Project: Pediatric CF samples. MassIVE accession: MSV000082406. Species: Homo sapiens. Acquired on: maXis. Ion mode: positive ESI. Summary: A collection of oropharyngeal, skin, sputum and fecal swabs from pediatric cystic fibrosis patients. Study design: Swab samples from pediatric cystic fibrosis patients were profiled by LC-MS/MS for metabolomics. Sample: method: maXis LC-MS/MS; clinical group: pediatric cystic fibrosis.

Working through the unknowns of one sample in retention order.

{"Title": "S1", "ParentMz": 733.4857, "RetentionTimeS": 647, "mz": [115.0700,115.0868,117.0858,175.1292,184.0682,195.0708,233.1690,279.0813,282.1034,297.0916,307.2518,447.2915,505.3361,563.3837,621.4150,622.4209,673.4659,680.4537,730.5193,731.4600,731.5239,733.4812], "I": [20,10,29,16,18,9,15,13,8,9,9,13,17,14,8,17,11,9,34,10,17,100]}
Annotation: Precursor loses C2H4O2 to 673.4659. Small ions: 115.0868 C5H11N2O+.

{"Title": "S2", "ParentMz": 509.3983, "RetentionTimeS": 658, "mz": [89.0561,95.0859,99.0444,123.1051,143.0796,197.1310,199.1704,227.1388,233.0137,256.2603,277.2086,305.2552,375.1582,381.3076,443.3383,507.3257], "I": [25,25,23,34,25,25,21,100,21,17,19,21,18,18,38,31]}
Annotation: Small ions: 99.0444 C5H7O2+, 95.0859 C7H11+.

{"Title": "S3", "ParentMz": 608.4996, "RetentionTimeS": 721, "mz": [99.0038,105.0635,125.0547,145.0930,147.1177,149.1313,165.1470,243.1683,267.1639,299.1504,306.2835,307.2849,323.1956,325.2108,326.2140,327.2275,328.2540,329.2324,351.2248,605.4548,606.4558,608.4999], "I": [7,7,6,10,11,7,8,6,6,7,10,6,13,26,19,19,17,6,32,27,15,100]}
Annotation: Small ions: 149.1313 C11H17+.

{"Title": "S4", "ParentMz": 752.5569, "RetentionTimeS": 788, "mz": [117.0922,127.1462,135.1126,149.1524,158.9597,203.1754,226.9483,243.9417,269.2243,295.1339,307.2880,309.2721,311.2922,361.2745,362.2775,363.2820,392.2940,585.4840,611.5399,709.5032,749.5781,750.6032], "I": [11,8,11,8,8,8,17,10,21,8,13,8,12,100,30,20,15,8,8,8,9,8], "ion": ["","","","","","","","","C20H29+","","","","C20H39O2+","","","","C27H38NO+","C38H65O4+","C41H71O3+","","",""]}
Annotation: C43H79NO7P+; most likely C43H78NO7P as [M+H]+. No structure assigned. Likely class: Glycerophospholipids. Estimated probability 0.90.

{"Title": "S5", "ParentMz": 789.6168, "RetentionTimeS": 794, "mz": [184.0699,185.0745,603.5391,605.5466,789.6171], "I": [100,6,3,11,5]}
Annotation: Ion formula C44H87NO8P+; adduct and structure open. The selected precursor is its M+1 isotope peak.

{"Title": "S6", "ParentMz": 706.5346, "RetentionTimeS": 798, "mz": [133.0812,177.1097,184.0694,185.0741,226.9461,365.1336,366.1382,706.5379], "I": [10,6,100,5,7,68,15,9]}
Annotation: Best ion formula, uncertain: C38H77NO8P+. A better scan would help confirm this.

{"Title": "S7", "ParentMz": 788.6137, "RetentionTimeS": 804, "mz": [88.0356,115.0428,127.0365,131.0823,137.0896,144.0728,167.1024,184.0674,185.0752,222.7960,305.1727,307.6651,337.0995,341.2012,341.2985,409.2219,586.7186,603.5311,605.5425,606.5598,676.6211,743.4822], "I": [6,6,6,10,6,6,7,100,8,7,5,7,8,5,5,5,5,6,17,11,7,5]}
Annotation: Best ion formula, uncertain: C44H87NO8P+. Much of the strong signal is not assigned to this ion.
